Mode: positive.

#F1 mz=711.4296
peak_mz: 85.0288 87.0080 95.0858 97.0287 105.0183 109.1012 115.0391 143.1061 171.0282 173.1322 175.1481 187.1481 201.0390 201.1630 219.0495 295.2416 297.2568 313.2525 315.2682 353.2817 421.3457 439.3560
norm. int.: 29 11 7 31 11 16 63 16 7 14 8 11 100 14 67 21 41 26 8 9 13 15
assignment: [C4H5O2+] [C3H3O3+] [C7H11+] [C5H5O2+] [C3H5O4+] [C8H13+] [C5H7O3+] [C8H15O2+] [C7H7O5+] [C13H17+] [C13H19+] [C14H19+] [C8H9O6+] [C15H21+] [C8H11O7+] [C22H31+] [C22H33+] [C22H33O+] [C22H35O+] - [C30H45O+] [C30H47O2+]
Assignment: Best ion formula, uncertain: C38H63O12+. Estimated probability 0.58. Elutes at 6.0 min.

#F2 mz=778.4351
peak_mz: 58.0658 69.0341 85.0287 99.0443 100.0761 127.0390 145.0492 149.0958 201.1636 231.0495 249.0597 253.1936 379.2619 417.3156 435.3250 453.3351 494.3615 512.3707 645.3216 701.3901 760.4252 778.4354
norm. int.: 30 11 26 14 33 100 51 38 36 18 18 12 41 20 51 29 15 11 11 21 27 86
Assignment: Neutral losses: H2O to 760.4252. By mass alone: 100.0761 C5H10NO+, 99.0443 C5H7O2+, 85.0287 C4H5O2+, 69.0341 C4H5O+, 58.0658 C3H8N+. Elutes at 6.0 min.

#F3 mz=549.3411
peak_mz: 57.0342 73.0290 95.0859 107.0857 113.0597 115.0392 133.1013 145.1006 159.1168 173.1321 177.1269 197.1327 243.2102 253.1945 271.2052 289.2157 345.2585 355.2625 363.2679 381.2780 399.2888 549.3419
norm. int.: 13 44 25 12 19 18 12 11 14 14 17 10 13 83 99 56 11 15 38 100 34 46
assignment: [C3H5O+] [C3H5O2+] [C7H11+] [C8H11+] [C6H9O2+] [C5H7O3+] [C10H13+] [C11H13+] [C12H15+] [C13H17+] [C12H17O+] [C15H17+] [C18H27+] [C19H25+] [C19H27O+] [C19H29O2+] - [C24H35O2+] - [C26H37O2+] [C26H39O3+] [C31H49O8+ precursor]
Assignment: Best ion formula, uncertain: C31H49O8+. Estimated probability 0.78. Elutes at 6.0 min.

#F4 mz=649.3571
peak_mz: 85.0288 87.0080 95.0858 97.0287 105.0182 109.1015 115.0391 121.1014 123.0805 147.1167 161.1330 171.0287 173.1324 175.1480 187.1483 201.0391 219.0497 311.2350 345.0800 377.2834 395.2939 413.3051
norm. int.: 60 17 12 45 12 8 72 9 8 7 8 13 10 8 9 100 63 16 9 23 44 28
assignment: [C4H5O2+] [C3H3O3+] [C7H11+] [C5H5O2+] [C3H5O4+] [C8H13+] [C5H7O3+] - [C8H11O+] [C11H15+] [C12H17+] [C7H7O5+] [C13H17+] [C13H19+] [C14H19+] [C8H9O6+] [C8H11O7+] - - [C27H37O+] [C27H39O2+] [C27H41O3+]
Assignment: Best ion formula, uncertain: C35H53O11+. Estimated probability 0.84. Elutes at 6.0 min.

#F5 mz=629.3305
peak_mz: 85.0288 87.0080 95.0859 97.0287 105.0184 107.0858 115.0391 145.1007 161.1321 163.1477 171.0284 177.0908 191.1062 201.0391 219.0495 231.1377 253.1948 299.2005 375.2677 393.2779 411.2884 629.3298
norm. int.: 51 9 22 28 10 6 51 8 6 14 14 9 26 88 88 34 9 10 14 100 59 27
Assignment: By mass alone: 163.1477 C12H19+, 161.1321 C12H17+, 145.1007 C11H13+, 115.0391 C5H7O3+, 107.0858 C8H11+, 105.0184 C3H5O4+, 97.0287 C5H5O2+, 95.0859 C7H11+, 87.0080 C3H3O3+, 85.0288 C4H5O2+. Ranked ion formulas (unconfirmed): C28H54O13P+, score 0.40; C35H49O10+, score 0.24. Elutes at 6.1 min.

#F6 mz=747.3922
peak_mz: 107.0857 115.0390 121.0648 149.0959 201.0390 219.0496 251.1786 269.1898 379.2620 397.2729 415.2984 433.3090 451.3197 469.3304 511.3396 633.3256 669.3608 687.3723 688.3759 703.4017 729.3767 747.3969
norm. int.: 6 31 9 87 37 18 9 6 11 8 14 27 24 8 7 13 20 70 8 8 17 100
assignment: [C8H11+] [C5H7O3+] [C8H9O+] [C10H13O+] [C8H9O6+] [C8H11O7+] [C19H23+] [C19H25O+] [C26H35O2+] [C26H37O3+] [C30H39O+] [C30H41O2+] [C30H43O3+] [C30H45O4+] [C32H47O5+] [C34H49O11+] [C38H53O10+ (C2H6O3 lost)] [C38H55O11+ (C2H4O2 lost)] - - - [C40H59O13+ precursor]
Assignment: C40H59O13+; most likely C40H58O13 as [M+H]+. No structure assigned. Likely class: Steroids and steroid derivatives. Estimated probability 0.84. Elutes at 6.1 min.

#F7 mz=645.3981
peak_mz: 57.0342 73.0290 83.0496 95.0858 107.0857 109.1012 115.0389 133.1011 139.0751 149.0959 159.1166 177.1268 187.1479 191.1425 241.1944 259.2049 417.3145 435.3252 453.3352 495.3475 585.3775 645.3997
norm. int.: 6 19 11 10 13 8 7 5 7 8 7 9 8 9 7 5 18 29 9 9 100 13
assignment: [C3H5O+] [C3H5O2+] [C5H7O+] [C7H11+] [C8H11+] [C8H13+] [C5H7O3+] [C10H13+] [C8H11O2+] [C10H13O+] [C12H15+] [C12H17O+] [C14H19+] [C13H19O+] [C18H25+] [C18H27O+] [C30H41O+] [C30H43O2+] [C30H45O3+] [C32H47O4+] [C35H53O7+ (C2H4O2 lost)] [C37H57O9+ precursor]
Assignment: Best ion formula, uncertain: C37H57O9+. This scan alone may not settle the call. Estimated probability 0.76. Elutes at 6.1 min.

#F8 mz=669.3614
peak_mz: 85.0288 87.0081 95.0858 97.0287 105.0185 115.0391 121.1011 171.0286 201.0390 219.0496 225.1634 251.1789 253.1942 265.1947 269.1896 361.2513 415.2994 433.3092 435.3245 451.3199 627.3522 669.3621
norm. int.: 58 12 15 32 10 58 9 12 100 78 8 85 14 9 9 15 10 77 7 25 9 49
assignment: [C4H5O2+] [C3H3O3+] [C7H11+] [C5H5O2+] [C3H5O4+] [C5H7O3+] - [C7H7O5+] [C8H9O6+] [C8H11O7+] [C17H21+] [C19H23+] - [C20H25+] [C19H25O+] - - - - - - [C36H54NaO10+ precursor]
Assignment: Best ion formula, uncertain: C36H54NaO10+. This ion alone may not settle the call. Estimated probability 0.73. Elutes at 6.1 min.

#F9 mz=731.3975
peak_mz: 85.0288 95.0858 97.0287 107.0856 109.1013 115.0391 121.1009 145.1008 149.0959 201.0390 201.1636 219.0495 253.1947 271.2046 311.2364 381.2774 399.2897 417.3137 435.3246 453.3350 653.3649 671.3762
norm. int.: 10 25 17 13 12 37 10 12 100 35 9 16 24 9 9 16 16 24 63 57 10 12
assignment: [C4H5O2+] [C7H11+] [C5H5O2+] [C8H11+] [C8H13+] [C5H7O3+] - [C11H13+] [C10H13O+] [C8H9O6+] [C15H21+] [C8H11O7+] [C19H25+] [C19H27O+] [C22H31O+] [C26H37O2+] [C26H39O3+] [C30H41O+] [C30H43O2+] [C30H45O3+] - [C38H55O10+ (C2H4O2 lost)]
Assignment: Best ion formula, uncertain: C40H59O12+. Estimated probability 0.75. Elutes at 6.1 min.

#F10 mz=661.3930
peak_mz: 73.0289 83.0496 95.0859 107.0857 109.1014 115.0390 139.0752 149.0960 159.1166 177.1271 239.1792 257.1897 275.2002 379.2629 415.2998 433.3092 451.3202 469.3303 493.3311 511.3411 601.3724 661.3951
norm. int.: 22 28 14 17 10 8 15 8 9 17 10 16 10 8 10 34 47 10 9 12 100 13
assignment: [C3H5O2+] [C5H7O+] [C7H11+] [C8H11+] [C8H13+] [C5H7O3+] [C8H11O2+] [C10H13O+] [C12H15+] [C12H17O+] [C18H23+] [C18H25O+] [C18H27O2+] [C26H35O2+] - [C30H41O2+] [C30H43O3+] [C30H45O4+] [C32H45O4+] [C32H47O5+] [C35H53O8+ (C2H4O2 lost)] [C37H57O10+ precursor]
Assignment: C37H57O10+; most likely C37H56O10 as [M+H]+. No structure assigned. Estimated probability 0.90. Elutes at 6.1 min.

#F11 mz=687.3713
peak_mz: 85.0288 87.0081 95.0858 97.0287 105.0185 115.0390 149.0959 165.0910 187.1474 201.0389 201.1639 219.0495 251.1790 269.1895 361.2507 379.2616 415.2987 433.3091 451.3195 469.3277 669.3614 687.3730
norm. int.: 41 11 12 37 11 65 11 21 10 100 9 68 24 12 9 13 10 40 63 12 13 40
assignment: [C4H5O2+] [C3H3O3+] [C7H11+] [C5H5O2+] [C3H5O4+] [C5H7O3+] [C10H13O+] [C10H13O2+] [C14H19+] [C8H9O6+] [C15H21+] [C8H11O7+] [C19H23+] [C19H25O+] - [C26H35O2+] [C30H39O+] [C30H41O2+] [C30H43O3+] - [C38H53O10+ (H2O lost)] [C38H55O11+ precursor]
Assignment: Best ion formula, uncertain: C38H55O11+. Estimated probability 0.76. Elutes at 6.1 min.

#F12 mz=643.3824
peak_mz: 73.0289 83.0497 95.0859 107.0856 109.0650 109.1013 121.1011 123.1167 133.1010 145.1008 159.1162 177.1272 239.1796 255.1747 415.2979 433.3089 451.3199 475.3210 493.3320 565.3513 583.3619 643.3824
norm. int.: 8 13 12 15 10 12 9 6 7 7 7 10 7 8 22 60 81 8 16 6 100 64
assignment: [C3H5O2+] [C5H7O+] [C7H11+] [C8H11+] [C7H9O+] [C8H13+] - [C9H15+] [C10H13+] [C11H13+] [C12H15+] [C12H17O+] [C18H23+] [C18H23O+] [C30H39O+] [C30H41O2+] [C30H43O3+] [C32H43O3+] [C32H45O4+] [C35H49O6+ (C2H6O3 lost)] [C35H51O7+ (C2H4O2 lost)] [C37H55O9+ precursor]
Assignment: Best ion formula, uncertain: C37H55O9+. This ion alone may not settle the call. Estimated probability 0.73. Elutes at 6.1 min.

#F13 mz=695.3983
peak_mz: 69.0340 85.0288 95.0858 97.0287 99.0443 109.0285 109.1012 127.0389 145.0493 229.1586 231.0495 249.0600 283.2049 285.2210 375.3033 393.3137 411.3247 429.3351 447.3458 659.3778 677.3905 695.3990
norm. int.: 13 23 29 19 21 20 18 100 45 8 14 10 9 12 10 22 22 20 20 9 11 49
assignment: [C4H5O+] [C4H5O2+] [C7H11+] [C5H5O2+] [C5H7O2+] [C6H5O2+] [C8H13+] [C6H7O3+] [C6H9O4+] [C16H21O+] [C9H11O7+] [C9H13O8+] [C20H27O+] [C20H29O+] [C28H39+] [C28H41O+] [C28H43O2+] [C28H45O3+] [C28H47O4+] [C37H55O10+ (2 H2O lost)] [C37H57O11+ (H2O lost)] [C37H59O12+ precursor]
Assignment: Best ion formula, uncertain: C37H59O12+. Estimated probability 0.83. Elutes at 6.1 min.

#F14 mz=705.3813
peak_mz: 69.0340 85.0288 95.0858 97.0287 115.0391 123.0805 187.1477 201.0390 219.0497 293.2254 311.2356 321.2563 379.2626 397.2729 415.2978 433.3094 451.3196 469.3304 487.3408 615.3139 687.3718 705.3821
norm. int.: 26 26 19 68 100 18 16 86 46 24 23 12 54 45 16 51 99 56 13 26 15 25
assignment: [C4H5O+] [C4H5O2+] [C7H11+] [C5H5O2+] [C5H7O3+] [C8H11O+] [C14H19+] [C8H9O6+] [C8H11O7+] [C22H29+] [C22H31O+] - [C26H35O2+] [C26H37O3+] [C30H39O+] [C30H41O2+] [C30H43O3+] [C30H45O4+] [C30H47O5+] [C34H47O10+ (C4H10O2 lost)] [C38H55O11+ (H2O lost)] [C38H57O12+ precursor]
Assignment: C38H57O12+; most likely C38H56O12 as [M+H]+. No structure assigned. Estimated probability 0.71. Elutes at 6.2 min.

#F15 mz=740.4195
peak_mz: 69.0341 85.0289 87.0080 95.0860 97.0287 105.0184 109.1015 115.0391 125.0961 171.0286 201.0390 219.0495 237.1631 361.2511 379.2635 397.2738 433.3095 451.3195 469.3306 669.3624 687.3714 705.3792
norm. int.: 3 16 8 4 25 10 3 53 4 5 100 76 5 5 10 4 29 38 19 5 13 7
assignment: - [C4H5O2+] [C3H3O3+] - [C5H5O2+] [C3H5O4+] - [C5H7O3+] - [C7H7O5+] [C8H9O6+] [C8H11O7+] [C18H21+] [C26H33O+] [C26H35O2+] - - [C30H43O3+] [C30H45O4+] [C38H53O10+ (H9NO3 lost)] [C38H55O11+ (2 H2O + NH3 lost)] -
Assignment: C38H62NO13+; most likely C38H58O13 as [M+NH4]+. No structure assigned. Likely class: Steroids and steroid derivatives. Estimated probability 0.80. Elutes at 6.2 min.

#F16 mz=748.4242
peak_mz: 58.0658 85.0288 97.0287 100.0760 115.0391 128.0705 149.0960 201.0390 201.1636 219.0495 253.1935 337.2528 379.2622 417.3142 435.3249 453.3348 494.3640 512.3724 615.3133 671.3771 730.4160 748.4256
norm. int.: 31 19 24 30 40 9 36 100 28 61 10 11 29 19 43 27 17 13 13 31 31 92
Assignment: Neutral losses: H2O to 730.4160. Ranked ion formulas (unconfirmed): C38H63NNaO12+, score 0.54; C40H62NO12+, score 0.31. The first would be C38H63NO12 as [M+Na]+. If C38H63NNaO12+: fragments: 730.4160 C38H61NNaO11+, 615.3133 C32H48NaO10+, 494.3640 C32H48NO3+, 417.3142 C28H42NaO+, 337.2528 C24H33O+, 219.0495 C8H11O7+, 201.1636 C15H21+, 201.0390 C8H9O6+, 149.0960 C10H13O+, 128.0705 C6H10NO2+, 115.0391 C5H7O3+, 100.0760 C5H10NO+, 97.0287 C5H5O2+, 85.0288 C4H5O2+, 58.0658 C3H8N+. Elutes at 6.3 min.

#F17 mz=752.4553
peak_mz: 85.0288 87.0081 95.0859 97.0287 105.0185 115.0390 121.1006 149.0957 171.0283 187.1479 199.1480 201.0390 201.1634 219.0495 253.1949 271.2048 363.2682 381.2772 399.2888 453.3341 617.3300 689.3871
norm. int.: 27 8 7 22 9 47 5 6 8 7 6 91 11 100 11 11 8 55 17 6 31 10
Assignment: By mass alone: 115.0390 C5H7O3+, 105.0185 C3H5O4+, 97.0287 C5H5O2+, 95.0859 C7H11+, 87.0081 C3H3O3+, 85.0288 C4H5O2+. Ranked ion formulas (unconfirmed): C38H67NNaO12+, score 0.12. Elutes at 6.3 min.

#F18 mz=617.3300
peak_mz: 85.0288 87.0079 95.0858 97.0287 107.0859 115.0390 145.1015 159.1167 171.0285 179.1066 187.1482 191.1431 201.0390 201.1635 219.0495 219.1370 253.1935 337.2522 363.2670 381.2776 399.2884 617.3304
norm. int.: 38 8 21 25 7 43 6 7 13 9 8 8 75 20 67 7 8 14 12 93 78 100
assignment: [C4H5O2+] [C3H3O3+] [C7H11+] [C5H5O2+] [C8H11+] [C5H7O3+] [C11H13+] [C12H15+] [C7H7O5+] [C11H15O2+] [C14H19+] [C13H19O+] [C8H9O6+] [C15H21+] [C8H11O7+] - - [C24H33O+] [C26H35O+] [C26H37O2+] [C26H39O3+] [C34H49O10+ precursor]
Assignment: Best ion formula, uncertain: C34H49O10+. Estimated probability 0.67. Elutes at 6.4 min.

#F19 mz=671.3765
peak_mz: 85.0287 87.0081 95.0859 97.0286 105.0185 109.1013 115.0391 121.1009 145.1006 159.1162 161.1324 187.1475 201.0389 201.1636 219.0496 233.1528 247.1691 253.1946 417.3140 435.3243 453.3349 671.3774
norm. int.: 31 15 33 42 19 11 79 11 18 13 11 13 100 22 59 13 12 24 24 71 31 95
assignment: [C4H5O2+] [C3H3O3+] [C7H11+] [C5H5O2+] [C3H5O4+] [C8H13+] [C5H7O3+] - [C11H13+] [C12H15+] [C12H17+] [C14H19+] [C8H9O6+] [C15H21+] [C8H11O7+] [C15H21O2+] [C16H23O2+] [C19H25+] - - - [C36H56NaO10+ precursor]
Assignment: Best ion formula, uncertain: C36H56NaO10+. This ion alone may not settle the call. Estimated probability 0.72. Elutes at 6.4 min.

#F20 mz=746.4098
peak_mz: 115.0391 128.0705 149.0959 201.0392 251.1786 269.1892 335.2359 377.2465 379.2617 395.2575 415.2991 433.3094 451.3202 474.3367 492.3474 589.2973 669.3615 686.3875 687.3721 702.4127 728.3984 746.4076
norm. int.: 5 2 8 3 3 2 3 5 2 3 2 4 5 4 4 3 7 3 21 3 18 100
assignment: [C5H7O3+] [C6H10NO2+] [C10H13O+] [C8H9O6+] [C19H23+] [C19H25O+] [C24H31O+] [C26H33O2+] [C26H35O2+] [C26H35O3+] [C30H39O+] [C30H41O2+] [C30H43O3+] [C32H44NO2+] [C32H46NO3+] - [C38H53O10+ (C2H7NO2 lost)] [C38H56NO10+ (C2H4O2 lost)] [C38H55O11+ (C2H5NO lost)] - [C40H58NO11+ (H2O lost)] [C40H60NO12+ precursor]
Assignment: Best ion formula, uncertain: C40H60NO12+. This ion alone may not settle the call. Estimated probability 0.64. Elutes at 6.4 min.

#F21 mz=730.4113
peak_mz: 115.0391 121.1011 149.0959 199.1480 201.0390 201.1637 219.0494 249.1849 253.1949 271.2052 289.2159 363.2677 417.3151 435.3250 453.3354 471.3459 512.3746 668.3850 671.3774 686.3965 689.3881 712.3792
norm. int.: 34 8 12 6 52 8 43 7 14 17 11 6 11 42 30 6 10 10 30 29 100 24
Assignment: By mass alone: 115.0391 C5H7O3+. Elutes at 6.5 min.

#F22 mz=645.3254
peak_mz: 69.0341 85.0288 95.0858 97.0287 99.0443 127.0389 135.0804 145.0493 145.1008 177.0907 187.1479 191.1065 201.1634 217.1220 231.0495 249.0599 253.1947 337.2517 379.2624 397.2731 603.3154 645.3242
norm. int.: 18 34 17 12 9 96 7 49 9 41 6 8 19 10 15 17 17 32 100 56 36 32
assignment: [C4H5O+] [C4H5O2+] [C7H11+] [C5H5O2+] [C5H7O2+] [C6H7O3+] [C9H11O+] [C6H9O4+] [C11H13+] [C11H13O2+] [C14H19+] [C12H15O2+] [C15H21+] [C14H17O2+] [C9H11O7+] [C9H13O8+] [C19H25+] - - - [C31H48NaO10+ (C2H2O lost)] [C33H50NaO11+ precursor]
Assignment: Best ion formula, uncertain: C33H50NaO11+. This ion alone may not settle the call. Estimated probability 0.71. Elutes at 6.5 min.

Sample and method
Source: Actaea racemosa
Mass spectrometer: Orbitrap Fusion
Study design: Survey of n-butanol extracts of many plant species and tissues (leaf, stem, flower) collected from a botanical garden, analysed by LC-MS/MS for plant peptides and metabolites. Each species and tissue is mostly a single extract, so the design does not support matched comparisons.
Setting: botanical garden, adult live plants
Material: leaf
Dataset: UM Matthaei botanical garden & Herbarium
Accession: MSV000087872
